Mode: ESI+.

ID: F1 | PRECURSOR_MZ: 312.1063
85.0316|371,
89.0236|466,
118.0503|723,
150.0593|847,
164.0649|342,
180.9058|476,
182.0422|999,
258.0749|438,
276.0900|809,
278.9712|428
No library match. No confident formula. Neutral losses: 3 H2O to 258.0749. Observed at 0.5 min.

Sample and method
Organism or sample type: Homo sapiens
Instrument: maXis
Preparation in this study: Blood plasma untargeted LC-MS/MS on a maXis qTOF, positive mode.
Study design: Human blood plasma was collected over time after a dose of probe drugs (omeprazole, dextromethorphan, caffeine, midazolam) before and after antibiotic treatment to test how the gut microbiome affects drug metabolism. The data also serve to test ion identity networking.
Material: blood plasma
Time: 300 min after dosing
Clinical group: before antibiotics
Method: LC-MS/MS positive mode maXis
Treatment: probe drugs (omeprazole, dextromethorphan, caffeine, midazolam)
Dataset: INN - Drug Metabolism Blood
Tags: blood, human, mass spectrometry, metabolomics, untargeted, drug metabolism
